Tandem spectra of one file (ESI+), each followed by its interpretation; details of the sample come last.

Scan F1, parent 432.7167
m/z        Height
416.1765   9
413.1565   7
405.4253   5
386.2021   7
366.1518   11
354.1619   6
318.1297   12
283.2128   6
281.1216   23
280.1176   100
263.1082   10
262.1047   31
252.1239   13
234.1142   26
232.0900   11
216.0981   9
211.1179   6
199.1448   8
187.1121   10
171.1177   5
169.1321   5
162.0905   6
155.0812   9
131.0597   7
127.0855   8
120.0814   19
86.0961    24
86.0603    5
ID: Small ions: 171.1177 C13H15+, 131.0597 C8H7N2+, 120.0814 C8H10N+, 86.0961 C5H12N+, 86.0603 C4H8NO+. Commonly read as 120.0814 (phenylalanine immonium), 86.0961 (leucine or isoleucine immonium), though other structures fit. No confident formula. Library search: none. Eluted at 1.7 min.

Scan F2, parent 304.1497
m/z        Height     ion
284.0956   14
252.1424   14
249.9648   13
245.0028   12
215.0336   17
212.0804   13         C9H12N2O4+•
210.0761   14         C10H12NO4+ loss of C2H10N2O2
206.0838   12
200.9102   11
198.9823   12
189.1238   40         C8H17N2O3+ loss of C4H5NO3
186.1018   15         C11H12N3+ loss of CH10O6
185.1640   12
178.0926   12
161.8675   12
154.1011   13
145.1007   15         C11H13+ loss of CH9N3O6
145.0605   26         C5H9N2O3+ loss of C7H13NO3
143.1235   19
136.0717   23         C3H10N3O3+ loss of C9H12O3
133.1060   12
132.1022   35         C6H14NO2+ loss of C6H8N2O4
130.0890   11
123.0496   13
116.0777   17
108.0437   12         C6H6NO+ loss of C6H16N2O5
91.0525    11
86.0970    100        C5H12N+
ID: The ion is C12H22N3O6+. This scan alone may not settle the call. Confidence 0.97. Eluted at 1.8 min.
Possible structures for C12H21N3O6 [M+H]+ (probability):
Asp-Gly-Leu, CC(C)CC(NC(=O)CNC(=O)C(N)CC(=O)O)C(=O)O 0.19
Asp-Gly-Ile, CCC(C)C(NC(=O)CNC(=O)C(N)CC(=O)O)C(=O)O 0.05
Gly-Asp-Ile, CCC(C)C(NC(=O)C(CC(=O)O)NC(=O)CN)C(=O)O 0.04
Leu-Gly-Asp, CC(C)CC(N)C(=O)NCC(=O)NC(CC(=O)O)C(=O)O 0.04
something else 0.68

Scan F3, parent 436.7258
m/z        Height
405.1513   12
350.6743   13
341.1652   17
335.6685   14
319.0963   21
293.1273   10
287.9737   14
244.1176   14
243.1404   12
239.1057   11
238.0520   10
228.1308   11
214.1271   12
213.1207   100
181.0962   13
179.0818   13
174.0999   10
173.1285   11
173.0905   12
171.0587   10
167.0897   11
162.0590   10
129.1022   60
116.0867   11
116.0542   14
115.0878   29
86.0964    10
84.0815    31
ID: Small ions: 86.0964 C5H12N+, 84.0815 C5H10N+. Commonly read as 84.0815 (lysine or pipecolate immonium), though other structures fit. No confident formula. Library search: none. Eluted at 1.9 min.

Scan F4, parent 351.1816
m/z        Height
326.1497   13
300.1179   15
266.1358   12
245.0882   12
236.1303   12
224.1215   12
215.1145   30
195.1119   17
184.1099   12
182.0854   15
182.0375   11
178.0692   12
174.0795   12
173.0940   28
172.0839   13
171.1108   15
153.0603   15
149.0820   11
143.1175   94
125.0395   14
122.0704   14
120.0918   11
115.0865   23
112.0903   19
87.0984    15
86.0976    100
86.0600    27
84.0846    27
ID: Best ion formula, uncertain: C19H28ClN2O2+. This scan alone may not settle the call. Eluted at 1.7 min.

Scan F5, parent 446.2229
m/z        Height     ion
400.0425   9
326.0281   9
319.1291   8          C16H19N2O5+ loss of C2H13N3O3
296.1169   8
277.1223   11
276.1204   100        C10H18N3O6+ loss of C8H14N2O2
259.1278   8
258.1054   22         C5H16N5O7+ loss of C13H16O
258.0077   10
234.1218   10
221.1346   10
217.1137   9
185.0901   8
172.0746   10         C9H8N4+•
171.1102   16
171.0764   79         C7H11N2O3+
168.0961   7
154.1052   8
143.1173   33         C7H15N2O+
143.0822   61         C6H11N2O2+
136.0779   11
129.1061   14
115.0870   12         C5H11N2O+
110.0720   10         C5H8N3+
106.0502   12         C3H8NO3+
86.0960    8          C5H12N+
86.0602    74         C4H8NO+
84.0815    15         C5H10N+
ID: Likely formula C18H31N5O8 ([M+H]+, ion C18H32N5O8+). This scan alone may not settle the call. Confidence 0.76. Eluted at 1.6 min.

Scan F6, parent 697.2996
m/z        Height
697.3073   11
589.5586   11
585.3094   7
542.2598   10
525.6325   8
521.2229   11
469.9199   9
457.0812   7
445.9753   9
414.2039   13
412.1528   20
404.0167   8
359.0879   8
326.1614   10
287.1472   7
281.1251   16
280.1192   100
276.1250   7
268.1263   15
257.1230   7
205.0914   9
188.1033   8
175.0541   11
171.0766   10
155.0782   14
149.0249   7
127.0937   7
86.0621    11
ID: Small ions: 171.0766 C7H11N2O3+. No confident formula. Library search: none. Eluted at 1.7 min.

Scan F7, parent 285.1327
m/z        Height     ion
285.1337   20         precursor
272.0200   7
213.1172   9
212.1166   59
209.0312   8
204.1188   8
199.1222   7          C13H15N2+ loss of C2H2N2O2
185.1058   10
179.0938   7          C8H11N4O+ loss of C7H6O
169.8708   7
166.0629   16
152.0821   12         C7H10N3O+ loss of C8H7NO
142.0797   8
141.1051   8
123.0426   7
121.0992   7
121.0579   8
120.0788   16
115.0914   8
111.0718   11
110.0706   100        C5H8N3+ loss of C10H9NO2
108.0388   6
100.9920   7
99.0914    7          C5H11N2+ loss of C10H6N2O2
98.9765    9
91.0554    7
84.0802    16         C5H10N+
84.0455    7
ID: Likely formula C15H16N4O2 ([M+H]+, ion C15H17N4O2+). This scan alone may not settle the call. Confidence 0.71. Eluted at 1.8 min.
Possible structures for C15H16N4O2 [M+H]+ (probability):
CYCLO(-HIS-PHE), O=C1NC(Cc2cnc[nH]2)C(=O)NC1Cc1ccccc1 0.26
something else 0.74

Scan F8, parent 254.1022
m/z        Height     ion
203.1283   13
184.8954   9
181.0622   9
167.0704   10         C9H11O3+ loss of C3H5NO2
153.0709   9
148.1097   26
145.0785   9
144.0637   14
140.0337   100        C6H6NO3+ loss of C6H10O2
138.0642   9
136.9324   12
134.0459   9          C4H8NO4+ loss of C8H8O
130.0652   12         C9H8N+ loss of C3H8O5
122.0274   18
120.0851   10
116.0714   19         C5H10NO2+ loss of C7H6O3
112.0397   31         C5H6NO2+ loss of C7H10O3
109.0996   10
108.0459   10
107.0480   16
105.0695   35         C8H9+ loss of C4H7NO5
96.0795    10
94.0307    19
93.0702    10         C7H9+ loss of C5H7NO5
86.0950    10
84.0837    32
84.0445    9          C4H6NO+ loss of C8H10O4
79.0527    9
ID: Likely formula C12H15NO5 ([M+H]+, ion C12H16NO5+). Confidence 0.73. Eluted at 1.8 min.

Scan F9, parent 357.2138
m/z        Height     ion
278.1188   5
258.1484   5
244.1271   11
240.1360   6
227.9338   5
227.1069   6
190.0937   5
189.0865   100        C7H13N2O4+ loss of C9H16N2O
183.1477   7
183.1039   4
178.1312   4
172.1176   3
171.0759   7          C7H11N2O3+ loss of C9H18N2O2
165.0603   4
155.0806   6
150.0695   4
143.1193   29
143.0823   5          C6H11N2O2+
142.1279   4
130.0532   4
129.1026   29         C6H13N2O+
112.0766   4          C6H10NO+
110.0694   8
102.0550   7          C4H8NO2+
86.0978    23
86.0601    47         C4H8NO+
84.0826    9
76.0408    4
ID: [M+H]+ of C16H28N4O5; a weak lead is Ile-Pro-Gln, CCC(C)C(N)C(=O)N1CCCC1C(=O)NC(CCC(N)=O)C(=O)O or something close to it. This scan alone may not settle the call. Confidence 0.51. Eluted at 1.5 min.
Possible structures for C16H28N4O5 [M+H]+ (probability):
Ile-Pro-Gln, CCC(C)C(N)C(=O)N1CCCC1C(=O)NC(CCC(N)=O)C(=O)O 0.31
Leu-Pro-Gln, CC(C)CC(N)C(=O)N1CCCC1C(=O)NC(CCC(N)=O)C(=O)O 0.16
something else 0.53

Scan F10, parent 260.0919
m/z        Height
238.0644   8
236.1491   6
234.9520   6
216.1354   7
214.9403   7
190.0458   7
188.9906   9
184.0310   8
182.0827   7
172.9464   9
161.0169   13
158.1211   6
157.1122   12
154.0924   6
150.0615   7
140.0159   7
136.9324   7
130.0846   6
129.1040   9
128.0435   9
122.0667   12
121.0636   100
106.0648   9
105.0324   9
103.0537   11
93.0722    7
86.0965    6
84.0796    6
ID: Best ion formula, uncertain: C14H14NO4+. Eluted at 1.8 min.

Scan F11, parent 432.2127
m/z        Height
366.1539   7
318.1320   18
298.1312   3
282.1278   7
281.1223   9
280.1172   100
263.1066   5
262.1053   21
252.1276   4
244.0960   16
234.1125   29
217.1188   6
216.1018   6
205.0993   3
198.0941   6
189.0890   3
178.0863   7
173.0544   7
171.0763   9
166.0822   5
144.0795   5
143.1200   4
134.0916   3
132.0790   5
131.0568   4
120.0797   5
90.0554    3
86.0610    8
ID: Small ions: 171.0763 C7H11N2O3+, 86.0610 C4H8NO+. No confident formula. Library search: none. Eluted at 1.6 min.

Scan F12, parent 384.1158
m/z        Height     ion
368.1876   8
367.6716   7
287.1945   9
286.1508   13
267.1425   8
255.1223   10
253.0801   11
252.0728   100        C9H10N5O4+ loss of C5H8O4
246.0177   9
234.0625   14
221.0768   9          C7H13N2O6+ loss of C7H5N3O2
216.0761   8          C11H10N3O2+ loss of C3H8N2O6
206.0741   8
200.1517   8
192.0525   8          C7H6N5O2+ loss of C7H12O6
189.0619   8          C5H9N4O4+ loss of C9H9NO4
188.0569   13         C8H6N5O+ loss of C6H12O7
187.1023   8
163.0914   9
136.0759   25         C8H10NO+
127.9270   8
116.0695   8
115.0878   10
100.0510   8          C3H6N3O+
97.0270    7
86.0941    8
86.0646    10
86.0331    8
ID: [M+H]+ of C14H17N5O8; a weak lead is S-N6-succinyladenosine, O=C(O)CC(Nc1ncnc2c1ncn2C1OC(CO)C(O)C1O)C(=O)O or something close to it. Confidence 0.59. Eluted at 1.7 min.
Possible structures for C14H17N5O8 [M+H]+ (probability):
S-N6-succinyladenosine, O=C(O)CC(Nc1ncnc2c1ncn2C1OC(CO)C(O)C1O)C(=O)O 0.47
Nc1nc2c(c(=O)[nH]1)n(CC=CC(=O)O)c(=O)n2C1OC(CO)C(O)C1O 0.04
something else 0.49

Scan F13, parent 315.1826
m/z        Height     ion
299.1647   10         C17H21N3O2+•
298.1540   36         C17H20N3O2+ loss of NH3
267.0769   10
260.1640   11         C16H22NO2+ loss of CHN3
254.1518   11         C15H18N4+•
216.1433   16
213.0834   15
203.1017   10
199.0408   10
193.0575   12
187.1293   12
184.0406   10         C11H6NO2+ loss of C6H17N3
176.0869   11
169.0959   11
167.0766   10
158.0849   20         C10H10N2+•
158.0662   11
157.1134   11
150.9766   11
150.0778   11
143.1192   10
132.0771   10         C4H10N3O2+ loss of C13H13N
130.0654   100        C9H8N+ loss of C8H15N3O2
129.0766   12         C4H9N4O+ loss of C13H14O
120.0814   10         C8H10N+ loss of C9H13N3O2
110.0747   21
86.0958    23         C5H12N+
86.0552    14
ID: Best ion formula, uncertain: C17H23N4O2+. This scan alone may not settle the call. Confidence 0.73. Eluted at 1.6 min.

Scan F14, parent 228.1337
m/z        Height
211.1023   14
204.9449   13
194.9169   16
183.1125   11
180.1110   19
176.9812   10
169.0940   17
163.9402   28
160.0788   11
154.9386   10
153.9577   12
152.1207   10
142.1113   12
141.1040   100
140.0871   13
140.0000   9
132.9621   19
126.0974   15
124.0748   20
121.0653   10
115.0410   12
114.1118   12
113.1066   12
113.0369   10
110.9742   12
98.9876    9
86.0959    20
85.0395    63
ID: The ion is C10H18N3O3+. This scan alone may not settle the call. Some main peaks are unassigned, so the spectrum may be mixed. Eluted at 1.6 min.

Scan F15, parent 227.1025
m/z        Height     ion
211.1501   13
210.1031   12
209.0923   54         C10H13N2O3+ loss of H2O
205.1394   11
198.1244   11
183.9993   13
181.0969   100        C9H13N2O2+ loss of CH2O2
180.1136   33
178.9187   11
177.1031   11
174.9883   27
163.9384   22
156.0780   14
152.1180   12
151.0904   10
146.9649   10
140.0050   11
137.0216   11
133.9506   11
126.9659   10
125.0700   10
121.0786   11
116.0700   80         C5H10NO2+ loss of C5H5NO2
113.1092   19
112.0863   12
110.0722   10
95.0833    11
84.0441    83         C4H6NO+ loss of C6H9NO3
ID: Likely formula C10H14N2O4 ([M+H]+, ion C10H15N2O4+). Likely class: Carboxylic acids and derivatives. Confidence 0.75. Eluted at 1.4 min.

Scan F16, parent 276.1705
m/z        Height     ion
276.1700   15         precursor
260.1485   20
259.1439   70         C15H19N2O2+ loss of NH3
254.0793   11
242.1272   13
231.1537   37
230.1707   11
226.0419   11
203.0812   30         C11H11N2O2+ loss of C4H11N
186.1290   56         C13H16N+ loss of C2H6N2O2
184.1150   13
176.0898   11
175.0866   97         C10H11N2O+ loss of C5H11NO
169.1033   15
163.0863   10         C9H11N2O+ loss of C6H11NO
155.0048   10
146.0586   16
135.0784   11         C7H9N3+•
120.0801   100        C8H10N+ loss of C7H12N2O2
113.0808   21
112.0752   40         C6H10NO+ loss of C9H12N2O
110.0708   34         C5H8N3+ loss of C10H14O2
97.0854    11
93.0565    13
91.0545    52         C7H7+ loss of C8H15N3O2
84.0804    57         C5H10N+ loss of C10H12N2O2
84.0436    16         C4H6NO+ loss of C11H16N2O
83.0674    10
ID: Likely formula C15H21N3O2 ([M+H]+, ion C15H22N3O2+). Confidence 0.78. Eluted at 1.4 min.
Possible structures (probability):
3-(4-aminobutyl)-6-benzylpiperazine-2,5-dione, NCCCCC1NC(=O)C(Cc2ccccc2)NC1=O as [M+H]+ 0.34
Lysylphenylalanine, NCCCCC(N)C(=O)NC(Cc1ccccc1)C(=O)O as [M+H-H2O]+ 0.04
something else 0.62

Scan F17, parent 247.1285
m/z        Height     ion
245.1684   5
242.9286   6
203.1291   6
201.1234   11         C9H17N2O3+ loss of CH2O2
187.0912   6
179.0222   7
172.1343   6          C9H18NO2+ loss of CHNO3
165.0796   6
155.1270   6
145.0779   6
143.0023   21
138.0909   8          C8H12NO+ loss of C2H7NO4
136.0396   6          C7H6NO2+ loss of C3H13NO3
132.1005   15
130.0832   6
129.0997   6
120.0801   12         C8H10N+ loss of C2H9NO5
119.0058   9
117.0666   6          C4H9N2O2+ loss of C6H10O3
114.0385   6
110.0737   9
107.0023   7
100.0429   6
88.9931    11
88.0382    5
87.1022    6
86.0970    100        C5H12N+ loss of C5H7NO5
84.0801    21         C5H10N+ loss of C5H9NO5
ID: Best ion formula, uncertain: C10H19N2O5+. Likely class: Carboxylic acids and derivatives. Confidence 0.54. Eluted at 1.6 min.
Possible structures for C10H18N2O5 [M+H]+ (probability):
Leu-Asp, CC(C)CC(N)C(=O)NC(CC(=O)O)C(=O)O 0.05
Ile-Asp, CCC(C)C(N)C(=O)NC(CC(=O)O)C(=O)O 0.04
aspartylleucine, CC(C)CC(NC(=O)C(N)CC(=O)O)C(=O)O 0.04
beta-Aspartylleucine, CC(C)CC(NC(=O)CC(N)C(=O)O)C(=O)O 0.03
something else 0.84

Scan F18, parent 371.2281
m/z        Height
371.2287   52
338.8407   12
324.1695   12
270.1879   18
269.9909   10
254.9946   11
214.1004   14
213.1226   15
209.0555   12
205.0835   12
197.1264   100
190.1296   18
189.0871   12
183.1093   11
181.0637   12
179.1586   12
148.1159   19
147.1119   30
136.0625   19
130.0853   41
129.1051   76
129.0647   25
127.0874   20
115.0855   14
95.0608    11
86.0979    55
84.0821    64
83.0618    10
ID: The ion is C17H31N4O5+. This scan alone may not settle the call. Eluted at 1.5 min.

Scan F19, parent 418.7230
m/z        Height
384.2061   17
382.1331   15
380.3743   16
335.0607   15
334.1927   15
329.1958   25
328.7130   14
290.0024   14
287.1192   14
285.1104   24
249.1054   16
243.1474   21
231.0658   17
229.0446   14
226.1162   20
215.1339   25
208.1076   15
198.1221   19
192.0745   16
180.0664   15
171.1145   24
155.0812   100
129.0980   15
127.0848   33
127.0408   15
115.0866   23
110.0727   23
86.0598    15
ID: Small ions: 115.0866 C5H11N2O+, 86.0598 C4H8NO+. No confident formula. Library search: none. Eluted at 1.6 min.

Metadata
Organism or sample type: Cutibacterium acnes
Acquired on: maXis
Preparation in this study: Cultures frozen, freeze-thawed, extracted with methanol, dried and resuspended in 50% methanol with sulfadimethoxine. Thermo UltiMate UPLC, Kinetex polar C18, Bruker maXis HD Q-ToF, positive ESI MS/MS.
Medium: fecal culture medium with bile salts
Material: bacterial culture
Strain: Propionibacterium acnes HL002PA3
Extract: methanol
Method: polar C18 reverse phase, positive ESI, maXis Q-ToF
Time: 72 h anaerobic incubation
Data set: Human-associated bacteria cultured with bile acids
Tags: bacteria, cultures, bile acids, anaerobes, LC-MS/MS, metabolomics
